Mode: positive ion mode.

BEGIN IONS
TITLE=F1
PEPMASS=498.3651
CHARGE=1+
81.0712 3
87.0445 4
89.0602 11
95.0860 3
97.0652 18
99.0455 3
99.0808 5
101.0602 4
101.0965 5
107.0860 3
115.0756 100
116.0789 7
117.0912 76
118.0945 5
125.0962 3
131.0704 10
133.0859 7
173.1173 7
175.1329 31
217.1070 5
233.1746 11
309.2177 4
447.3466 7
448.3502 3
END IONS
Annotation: Likely formula C24H48O9 ([M+NH4]+, ion C24H52NO9+). Estimated probability 0.76. Retention 4.0 min.
Annotated peaks: 87.0445 C4H7O2+; 89.0602 C4H9O2+; 97.0652 C6H9O+; 99.0808 C6H11O+; 101.0602 C5H9O2+; 101.0965 C6H13O+; 115.0756 C6H11O2+; 117.0912 C6H13O2+; 131.0704 C6H11O3+; 173.1173 C9H17O3+; 175.1329 C9H19O3+; 217.1070 C10H17O5+; 233.1746 C12H25O4+

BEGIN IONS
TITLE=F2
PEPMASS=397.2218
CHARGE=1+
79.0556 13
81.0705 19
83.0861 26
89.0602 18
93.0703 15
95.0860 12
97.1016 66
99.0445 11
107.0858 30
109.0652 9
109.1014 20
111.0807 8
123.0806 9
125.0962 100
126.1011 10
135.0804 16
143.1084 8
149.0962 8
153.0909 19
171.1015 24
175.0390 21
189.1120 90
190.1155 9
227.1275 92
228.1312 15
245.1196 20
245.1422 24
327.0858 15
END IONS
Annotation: Tentative formulas, best first: C21H33O7+ (score 0.68, explains 80%). The first would be C21H32O7 as [M+H]+. Under C21H33O7+: fragments: 227.1275 C12H19O4+, 189.1120 C9H17O4+, 175.0390 C10H7O3+, 171.1015 C9H15O3+, 153.0909 C9H13O2+, 149.0962 C10H13O+, 135.0804 C9H11O+, 111.0807 C7H11O+, 109.1014 C8H13+, 109.0652 C7H9O+, 107.0858 C8H11+, 99.0445 C5H7O2+, 97.1016 C7H13+, 95.0860 C7H11+, 93.0703 C7H9+, 89.0602 C4H9O2+, 83.0861 C6H11+, 81.0705 C6H9+. Retention 4.0 min.

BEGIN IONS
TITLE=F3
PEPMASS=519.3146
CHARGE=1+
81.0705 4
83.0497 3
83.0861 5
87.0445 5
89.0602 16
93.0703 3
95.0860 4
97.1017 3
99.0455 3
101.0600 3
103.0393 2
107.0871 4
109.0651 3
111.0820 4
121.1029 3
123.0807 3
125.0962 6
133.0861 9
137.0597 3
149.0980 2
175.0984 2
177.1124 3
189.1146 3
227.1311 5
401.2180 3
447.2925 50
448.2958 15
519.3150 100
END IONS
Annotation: Likely formula C24H48O10 ([M+Na]+, ion C24H48NaO10+). A better scan would help confirm this. Estimated probability 0.77. Retention 4.0 min.
Annotated peaks: 81.0705 C6H9+; 83.0497 C5H7O+; 83.0861 C6H11+; 87.0445 C4H7O2+; 89.0602 C4H9O2+; 93.0703 C7H9+; 95.0860 C7H11+; 97.1017 C7H13+; 101.0600 C5H9O2+; 103.0393 C4H7O3+; 109.0651 C7H9O+; 137.0597 C8H9O2+; 177.1124 C8H17O4+; 447.2925 C21H44NaO8+ loss of C3H4O2; 519.3150 C24H48NaO10+ precursor
Chance of each structure for C24H48O10 [M+Na]+: 0.16 CC(O)COC(C)COC(C)COC(C)COC(C)COC(C)COC(C)COCCC(=O)O; 0.03 CC(O)COC(C)COC(C)COC(C)COC(C)COC(C)COC(C)COC(C)C(=O)O (in silico); 0.81 not listed

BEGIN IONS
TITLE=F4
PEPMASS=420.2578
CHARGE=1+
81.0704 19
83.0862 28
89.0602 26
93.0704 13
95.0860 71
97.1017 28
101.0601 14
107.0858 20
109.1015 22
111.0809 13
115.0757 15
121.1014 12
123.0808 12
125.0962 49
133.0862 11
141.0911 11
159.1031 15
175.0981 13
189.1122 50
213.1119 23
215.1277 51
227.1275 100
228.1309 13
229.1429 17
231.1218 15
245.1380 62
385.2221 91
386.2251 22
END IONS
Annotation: Tentative composition C20H38NO8+. Retention 4.1 min.
Annotated peaks: 81.0704 C6H9+; 83.0862 C6H11+; 89.0602 C4H9O2+; 93.0704 C7H9+; 95.0860 C7H11+; 97.1017 C7H13+; 101.0601 C5H9O2+; 107.0858 C8H11+; 109.1015 C8H13+; 111.0809 C7H11O+; 115.0757 C6H11O2+; 121.1014 C9H13+; 141.0911 C8H13O2+; 189.1122 C9H17O4+; 213.1119 C11H17O4+; 215.1277 C11H19O4+; 227.1275 C12H19O4+; 229.1429 C12H21O4+; 245.1380 C12H21O5+; 385.2221 C20H33O7+ loss of H2O + NH3

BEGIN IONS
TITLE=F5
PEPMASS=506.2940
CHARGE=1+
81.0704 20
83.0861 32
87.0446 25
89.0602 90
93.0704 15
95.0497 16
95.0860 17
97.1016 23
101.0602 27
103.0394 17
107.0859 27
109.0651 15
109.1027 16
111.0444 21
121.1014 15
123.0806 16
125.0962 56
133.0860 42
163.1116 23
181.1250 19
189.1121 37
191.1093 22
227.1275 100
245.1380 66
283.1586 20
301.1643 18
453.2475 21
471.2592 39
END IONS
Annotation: Tentative composition C24H44NO10+. Estimated probability 0.88. Retention 4.1 min.
Annotated peaks: 81.0704 C6H9+; 83.0861 C6H11+; 87.0446 C4H7O2+; 89.0602 C4H9O2+; 93.0704 C7H9+; 95.0497 C6H7O+; 95.0860 C7H11+; 97.1016 C7H13+; 101.0602 C5H9O2+; 103.0394 C4H7O3+; 107.0859 C8H11+; 109.0651 C7H9O+; 111.0444 C6H7O2+; 121.1014 C9H13+; 163.1116 C11H15O+; 189.1121 C9H17O4+; 227.1275 C12H19O4+; 245.1380 C12H21O5+; 301.1643 C15H25O6+; 453.2475 C24H37O8+ loss of 2 H2O + NH3; 471.2592 C24H39O9+ loss of H2O + NH3

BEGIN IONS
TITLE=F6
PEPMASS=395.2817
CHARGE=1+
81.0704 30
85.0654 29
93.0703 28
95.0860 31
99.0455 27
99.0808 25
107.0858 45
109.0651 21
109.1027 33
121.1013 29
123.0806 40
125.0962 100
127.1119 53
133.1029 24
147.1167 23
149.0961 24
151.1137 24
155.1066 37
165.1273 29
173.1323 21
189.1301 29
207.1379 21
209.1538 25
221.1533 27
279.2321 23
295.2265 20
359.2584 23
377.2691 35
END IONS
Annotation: Low-mass fragments fit 173.1323 C13H17+, 147.1167 C11H15+, 127.1119 C8H15O+, 121.1013 C9H13+, 109.0651 C7H9O+, 107.0858 C8H11+, 99.0808 C6H11O+, 95.0860 C7H11+, 93.0703 C7H9+, 85.0654 C5H9O+, 81.0704 C6H9+. Tentative formulas, best first: C22H40N2O2P+ (score 0.12, explains 77%); C20H43O5S+ (score 0.09, explains 77%). Retention 4.1 min.

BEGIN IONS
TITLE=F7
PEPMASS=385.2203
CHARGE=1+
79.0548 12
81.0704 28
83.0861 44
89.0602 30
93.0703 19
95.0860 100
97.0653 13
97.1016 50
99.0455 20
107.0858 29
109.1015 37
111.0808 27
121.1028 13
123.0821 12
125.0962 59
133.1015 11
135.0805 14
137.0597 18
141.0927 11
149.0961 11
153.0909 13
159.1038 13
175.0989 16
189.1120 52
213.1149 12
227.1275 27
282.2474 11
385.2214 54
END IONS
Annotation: Low-mass fragments fit 111.0808 C7H11O+, 109.1015 C8H13+, 107.0858 C8H11+, 97.1016 C7H13+, 97.0653 C6H9O+, 95.0860 C7H11+, 93.0703 C7H9+, 89.0602 C4H9O2+, 83.0861 C6H11+, 81.0704 C6H9+, 79.0548 C6H7+. Possible markers: 89.0602 (polyethylene glycol unit). Tentative formulas, best first: C20H33O7+ (score 0.16, explains 85%). Retention 4.1 min.

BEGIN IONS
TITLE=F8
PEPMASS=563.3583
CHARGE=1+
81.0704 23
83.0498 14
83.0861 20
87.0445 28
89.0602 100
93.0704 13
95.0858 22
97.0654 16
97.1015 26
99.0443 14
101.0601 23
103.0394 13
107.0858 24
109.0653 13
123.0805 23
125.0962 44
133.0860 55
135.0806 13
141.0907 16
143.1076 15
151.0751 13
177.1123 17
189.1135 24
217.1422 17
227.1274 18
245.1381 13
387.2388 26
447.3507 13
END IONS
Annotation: Tentative composition C30H52NaO8+. Another ion of the same compound would help confirm this. Estimated probability 0.66. Retention 4.1 min.
Annotated peaks: 81.0704 C6H9+; 83.0498 C5H7O+; 83.0861 C6H11+; 87.0445 C4H7O2+; 93.0704 C7H9+; 95.0858 C7H11+; 97.0654 C6H9O+; 97.1015 C7H13+; 99.0443 C5H7O2+; 101.0601 C5H9O2+; 103.0394 C4H7O3+; 107.0858 C8H11+; 109.0653 C7H9O+; 135.0806 C9H11O+; 141.0907 C8H13O2+; 143.1076 C8H15O2+; 151.0751 C9H11O2+; 227.1274 C12H19O4+; 245.1381 C12H21O5+; 387.2388 C20H35O7+

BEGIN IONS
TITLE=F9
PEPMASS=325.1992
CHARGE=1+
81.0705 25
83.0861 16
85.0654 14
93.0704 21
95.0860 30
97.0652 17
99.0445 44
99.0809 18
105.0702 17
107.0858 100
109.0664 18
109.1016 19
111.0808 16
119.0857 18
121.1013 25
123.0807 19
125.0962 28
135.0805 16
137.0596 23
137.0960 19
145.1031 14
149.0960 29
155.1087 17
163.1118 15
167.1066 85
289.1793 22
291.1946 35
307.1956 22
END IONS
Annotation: A weak lead: FA 18:4;O3, C18H28O5, [M+H]+. Estimated probability 0.51. Retention 4.2 min.
Annotated peaks: 81.0705 C6H9+; 83.0861 C6H11+; 85.0654 C5H9O+; 93.0704 C7H9+; 95.0860 C7H11+; 97.0652 C6H9O+; 99.0445 C5H7O2+; 99.0809 C6H11O+; 105.0702 C8H9+; 107.0858 C8H11+; 109.1016 C8H13+; 111.0808 C7H11O+; 119.0857 C9H11+; 121.1013 C9H13+; 135.0805 C9H11O+; 137.0596 C8H9O2+; 137.0960 C9H13O+; 149.0960 C10H13O+; 163.1118 C11H15O+; 167.1066 C10H15O2+; 289.1793 C18H25O3+ loss of 2 H2O

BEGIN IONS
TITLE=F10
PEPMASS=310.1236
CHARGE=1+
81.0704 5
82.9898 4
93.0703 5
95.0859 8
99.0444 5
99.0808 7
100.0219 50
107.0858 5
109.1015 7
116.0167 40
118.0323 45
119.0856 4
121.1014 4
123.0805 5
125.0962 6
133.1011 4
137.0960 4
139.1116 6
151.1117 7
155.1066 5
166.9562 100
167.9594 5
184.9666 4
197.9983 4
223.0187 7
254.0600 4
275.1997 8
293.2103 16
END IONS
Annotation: Low-mass fragments fit 109.1015 C8H13+, 107.0858 C8H11+, 99.0808 C6H11O+, 95.0859 C7H11+. Retention 4.2 min.

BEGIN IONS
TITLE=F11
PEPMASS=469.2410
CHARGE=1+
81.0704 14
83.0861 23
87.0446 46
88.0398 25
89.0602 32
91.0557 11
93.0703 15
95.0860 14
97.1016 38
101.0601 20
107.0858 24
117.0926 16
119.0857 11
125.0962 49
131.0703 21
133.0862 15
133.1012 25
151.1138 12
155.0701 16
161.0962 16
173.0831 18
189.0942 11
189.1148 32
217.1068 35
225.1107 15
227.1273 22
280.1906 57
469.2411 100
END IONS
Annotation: Likely formula C22H38O9 ([M+Na]+, ion C22H38NaO9+). A better scan would help confirm this. Estimated probability 0.84. Retention 4.2 min.
Annotated peaks: 81.0704 C6H9+; 83.0861 C6H11+; 87.0446 C4H7O2+; 89.0602 C4H9O2+; 93.0703 C7H9+; 95.0860 C7H11+; 97.1016 C7H13+; 101.0601 C5H9O2+; 107.0858 C8H11+; 119.0857 C9H11+; 131.0703 C6H11O3+; 155.0701 C8H11O3+; 161.0962 C11H13O+; 217.1068 C10H17O5+; 225.1107 C10H18NaO4+; 227.1273 C12H19O4+; 469.2411 C22H38NaO9+ precursor

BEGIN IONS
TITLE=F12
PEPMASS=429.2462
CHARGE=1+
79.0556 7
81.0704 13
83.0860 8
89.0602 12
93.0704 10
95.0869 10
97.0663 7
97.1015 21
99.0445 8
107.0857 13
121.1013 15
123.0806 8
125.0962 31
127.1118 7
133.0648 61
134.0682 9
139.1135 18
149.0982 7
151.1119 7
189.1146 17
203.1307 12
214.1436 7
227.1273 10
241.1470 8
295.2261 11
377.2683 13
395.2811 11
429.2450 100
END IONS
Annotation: Low-mass fragments fit 121.1013 C9H13+, 107.0857 C8H11+, 99.0445 C5H7O2+, 97.1015 C7H13+, 93.0704 C7H9+, 89.0602 C4H9O2+, 83.0860 C6H11+, 81.0704 C6H9+. Possible markers: 89.0602 (polyethylene glycol unit). Retention 4.2 min.

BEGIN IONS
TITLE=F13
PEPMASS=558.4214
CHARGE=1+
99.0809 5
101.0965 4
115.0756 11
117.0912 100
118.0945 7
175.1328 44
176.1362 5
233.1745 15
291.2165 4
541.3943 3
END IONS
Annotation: [M+NH4]+ of C27H56O10; best candidate, uncertain: PPG (9), CC(O)COC(C)COC(C)COC(C)COC(C)COC(C)COC(C)COC(C)COC(C)CO. Likely class: Organooxygen compounds. Estimated probability 0.67. Retention 4.2 min.
Annotated peaks: 99.0809 C6H11O+; 101.0965 C6H13O+; 115.0756 C6H11O2+; 117.0912 C6H13O2+; 175.1328 C9H19O3+; 233.1745 C12H25O4+
Chance of each structure for C27H56O10 [M+NH4]+: 0.67 PPG (9), CC(O)COC(C)COC(C)COC(C)COC(C)COC(C)COC(C)COC(C)COC(C)CO; 0.33 not listed

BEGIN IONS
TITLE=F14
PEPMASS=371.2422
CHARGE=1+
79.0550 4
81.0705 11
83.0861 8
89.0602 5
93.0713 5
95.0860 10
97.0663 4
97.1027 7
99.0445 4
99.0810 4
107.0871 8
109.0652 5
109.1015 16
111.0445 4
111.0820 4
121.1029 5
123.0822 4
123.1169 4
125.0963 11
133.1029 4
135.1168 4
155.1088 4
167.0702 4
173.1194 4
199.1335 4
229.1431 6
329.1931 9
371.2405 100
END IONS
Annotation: Low-mass fragments fit 135.1168 C10H15+, 123.1169 C9H15+, 111.0445 C6H7O2+, 109.1015 C8H13+, 109.0652 C7H9O+, 99.0810 C6H11O+, 99.0445 C5H7O2+, 95.0860 C7H11+, 89.0602 C4H9O2+, 83.0861 C6H11+, 81.0705 C6H9+, 79.0550 C6H7+. Possible markers: 89.0602 (polyethylene glycol unit). Tentative formulas, best first: C20H35O6+ (score 0.34, explains 58%). Retention 4.2 min.

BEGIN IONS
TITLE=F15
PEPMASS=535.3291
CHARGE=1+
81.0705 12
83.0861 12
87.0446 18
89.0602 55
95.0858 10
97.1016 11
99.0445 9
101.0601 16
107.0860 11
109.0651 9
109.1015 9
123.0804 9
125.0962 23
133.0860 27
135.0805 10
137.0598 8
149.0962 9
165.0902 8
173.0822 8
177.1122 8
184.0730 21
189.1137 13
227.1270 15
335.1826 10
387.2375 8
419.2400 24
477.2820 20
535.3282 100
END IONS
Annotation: Low-mass fragments fit 109.1015 C8H13+, 109.0651 C7H9O+, 107.0860 C8H11+, 101.0601 C5H9O2+, 99.0445 C5H7O2+, 97.1016 C7H13+, 95.0858 C7H11+, 89.0602 C4H9O2+, 87.0446 C4H7O2+, 83.0861 C6H11+, 81.0705 C6H9+. Possible markers: 89.0602 (polyethylene glycol unit). Retention 4.2 min.

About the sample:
Listed for the study as a whole: Homo sapiens, environmental samples
Acquired on: Orbitrap (Q-Exactive)
Preparation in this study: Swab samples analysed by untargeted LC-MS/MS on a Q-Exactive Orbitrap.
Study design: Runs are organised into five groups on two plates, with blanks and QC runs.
Material: swab
